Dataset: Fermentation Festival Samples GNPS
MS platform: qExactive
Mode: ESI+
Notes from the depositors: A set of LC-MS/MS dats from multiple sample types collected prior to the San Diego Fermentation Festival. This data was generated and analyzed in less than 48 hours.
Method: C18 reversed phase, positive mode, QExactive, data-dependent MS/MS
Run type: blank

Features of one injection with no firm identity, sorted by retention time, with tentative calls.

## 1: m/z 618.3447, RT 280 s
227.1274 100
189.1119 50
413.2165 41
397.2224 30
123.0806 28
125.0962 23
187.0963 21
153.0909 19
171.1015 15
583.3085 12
Low-mass fragments fit 125.0962 C8H13O+, 123.0806 C8H11O+.

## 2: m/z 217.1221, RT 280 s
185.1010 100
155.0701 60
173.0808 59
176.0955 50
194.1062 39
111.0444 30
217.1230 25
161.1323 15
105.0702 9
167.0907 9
Low-mass fragments fit 161.1323 C12H17+, 111.0444 C6H7O2+, 105.0702 C8H9+.

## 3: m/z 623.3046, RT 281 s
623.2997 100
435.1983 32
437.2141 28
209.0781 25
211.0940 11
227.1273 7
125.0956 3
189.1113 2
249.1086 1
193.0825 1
Unassigned.

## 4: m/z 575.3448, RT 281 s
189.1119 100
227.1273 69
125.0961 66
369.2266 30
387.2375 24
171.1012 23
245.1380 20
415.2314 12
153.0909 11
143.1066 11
Low-mass fragments fit 143.1066 C8H15O2+, 125.0961 C8H13O+.

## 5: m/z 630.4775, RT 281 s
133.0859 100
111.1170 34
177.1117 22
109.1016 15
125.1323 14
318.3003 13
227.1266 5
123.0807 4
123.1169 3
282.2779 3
Low-mass fragments fit 133.0859 C6H13O3+, 125.1323 C9H17+, 111.1170 C8H15+, 109.1016 C8H13+. Often a marker: 133.0859 (polyethylene glycol unit); isomers are possible.

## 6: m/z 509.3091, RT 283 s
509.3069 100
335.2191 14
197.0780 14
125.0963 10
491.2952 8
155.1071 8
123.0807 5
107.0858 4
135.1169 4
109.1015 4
Low-mass fragments fit 155.1071 C9H15O2+, 135.1169 C10H15+, 125.0963 C8H13O+, 123.0807 C8H11O+, 109.1015 C8H13+, 107.0858 C8H11+.

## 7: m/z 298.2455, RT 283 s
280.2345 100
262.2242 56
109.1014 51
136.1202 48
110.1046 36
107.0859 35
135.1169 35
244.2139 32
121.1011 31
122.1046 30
The ion is C18H33O3+. What was isolated is the M+1 isotope of that ion.

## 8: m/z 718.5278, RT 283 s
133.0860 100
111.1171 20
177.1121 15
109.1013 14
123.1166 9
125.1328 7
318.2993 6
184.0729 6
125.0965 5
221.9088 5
Low-mass fragments fit 133.0860 C6H13O3+, 125.1328 C9H17+, 123.1166 C9H15+, 111.1171 C8H15+, 109.1013 C8H13+. Often a marker: 133.0860 (polyethylene glycol unit); isomers are possible.

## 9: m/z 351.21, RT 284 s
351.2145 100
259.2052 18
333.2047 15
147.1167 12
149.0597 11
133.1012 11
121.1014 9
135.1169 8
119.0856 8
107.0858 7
Low-mass fragments fit 147.1167 C11H15+, 135.1169 C10H15+, 133.1012 C10H13+, 119.0856 C9H11+, 107.0858 C8H11+.

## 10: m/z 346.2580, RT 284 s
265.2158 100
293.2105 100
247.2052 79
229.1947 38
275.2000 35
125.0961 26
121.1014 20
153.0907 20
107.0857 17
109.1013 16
Low-mass fragments fit 125.0961 C8H13O+, 109.1013 C8H13+, 107.0857 C8H11+.

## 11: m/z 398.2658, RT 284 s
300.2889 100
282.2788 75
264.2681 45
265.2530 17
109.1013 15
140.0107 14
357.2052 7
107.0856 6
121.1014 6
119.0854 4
Low-mass fragments fit 109.1013 C8H13+, 107.0856 C8H11+. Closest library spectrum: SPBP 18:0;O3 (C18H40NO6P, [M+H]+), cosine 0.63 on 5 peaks; too weak to name it.

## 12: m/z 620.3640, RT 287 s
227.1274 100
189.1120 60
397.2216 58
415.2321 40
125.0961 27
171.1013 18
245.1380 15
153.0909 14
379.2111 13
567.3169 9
Low-mass fragments fit 125.0961 C8H13O+.

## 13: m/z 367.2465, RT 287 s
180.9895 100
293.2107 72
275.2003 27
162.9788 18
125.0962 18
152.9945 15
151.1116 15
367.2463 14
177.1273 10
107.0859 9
Low-mass fragments fit 125.0962 C8H13O+, 107.0859 C8H11+.

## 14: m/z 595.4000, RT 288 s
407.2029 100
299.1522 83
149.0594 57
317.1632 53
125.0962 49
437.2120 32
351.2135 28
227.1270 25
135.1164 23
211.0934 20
Low-mass fragments fit 135.1164 C10H15+, 125.0962 C8H13O+.

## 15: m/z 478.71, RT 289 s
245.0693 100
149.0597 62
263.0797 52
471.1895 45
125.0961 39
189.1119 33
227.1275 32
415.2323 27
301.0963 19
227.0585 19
Low-mass fragments fit 125.0961 C8H13O+.

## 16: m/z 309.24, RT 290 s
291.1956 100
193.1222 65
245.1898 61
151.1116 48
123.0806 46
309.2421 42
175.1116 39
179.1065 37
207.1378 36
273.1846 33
Not annotated.

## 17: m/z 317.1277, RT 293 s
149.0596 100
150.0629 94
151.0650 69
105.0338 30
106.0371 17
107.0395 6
Not annotated.

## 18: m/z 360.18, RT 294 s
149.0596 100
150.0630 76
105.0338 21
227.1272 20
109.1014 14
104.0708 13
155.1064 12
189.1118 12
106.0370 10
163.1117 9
Low-mass fragments fit 163.1117 C11H15O+, 109.1014 C8H13+, 104.0708 C4H10NO2+.

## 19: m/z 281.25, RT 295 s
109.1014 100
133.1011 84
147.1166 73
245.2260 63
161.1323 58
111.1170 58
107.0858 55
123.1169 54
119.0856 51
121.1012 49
No annotation.

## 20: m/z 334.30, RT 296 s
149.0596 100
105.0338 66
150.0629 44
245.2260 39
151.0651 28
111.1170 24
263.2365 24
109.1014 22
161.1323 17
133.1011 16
Low-mass fragments fit 133.1011 C10H13+, 111.1170 C8H15+, 109.1014 C8H13+.

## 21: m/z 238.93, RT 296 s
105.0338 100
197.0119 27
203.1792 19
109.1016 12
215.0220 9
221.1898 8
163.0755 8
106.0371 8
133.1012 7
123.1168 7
No annotation.

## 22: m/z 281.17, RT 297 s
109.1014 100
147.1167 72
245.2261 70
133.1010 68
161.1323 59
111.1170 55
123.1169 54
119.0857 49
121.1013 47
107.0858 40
Low-mass fragments fit 161.1323 C12H17+, 147.1167 C11H15+, 133.1010 C10H13+, 123.1169 C9H15+, 119.0857 C9H11+, 111.1170 C8H15+, 109.1014 C8H13+, 107.0858 C8H11+.

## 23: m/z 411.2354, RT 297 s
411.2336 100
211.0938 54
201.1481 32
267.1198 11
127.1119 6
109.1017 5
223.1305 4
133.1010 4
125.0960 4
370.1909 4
Low-mass fragments fit 133.1010 C10H13+, 127.1119 C8H15O+, 109.1017 C8H13+.

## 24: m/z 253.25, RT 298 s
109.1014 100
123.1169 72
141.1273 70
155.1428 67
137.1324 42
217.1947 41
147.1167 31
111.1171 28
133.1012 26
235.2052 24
Not annotated.

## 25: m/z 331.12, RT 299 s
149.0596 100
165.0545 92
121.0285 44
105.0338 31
Unassigned.

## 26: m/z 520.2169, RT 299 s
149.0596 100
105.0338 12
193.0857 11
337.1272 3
Not annotated.

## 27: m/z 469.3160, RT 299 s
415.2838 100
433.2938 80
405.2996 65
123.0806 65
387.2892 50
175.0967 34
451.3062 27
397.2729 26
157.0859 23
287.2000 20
Low-mass fragments fit 157.0859 C8H13O3+, 123.0806 C8H11O+.

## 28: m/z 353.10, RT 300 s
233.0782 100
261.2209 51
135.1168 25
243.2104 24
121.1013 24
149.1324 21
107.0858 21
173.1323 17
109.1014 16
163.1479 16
Low-mass fragments fit 149.1324 C11H17+, 135.1168 C10H15+, 109.1014 C8H13+, 107.0858 C8H11+.

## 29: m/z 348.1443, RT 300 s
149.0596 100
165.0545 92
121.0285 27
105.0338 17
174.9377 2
No annotation.

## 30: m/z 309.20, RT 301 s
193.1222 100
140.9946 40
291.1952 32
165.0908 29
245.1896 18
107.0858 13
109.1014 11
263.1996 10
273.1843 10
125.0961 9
Low-mass fragments fit 125.0961 C8H13O+, 109.1014 C8H13+, 107.0858 C8H11+.
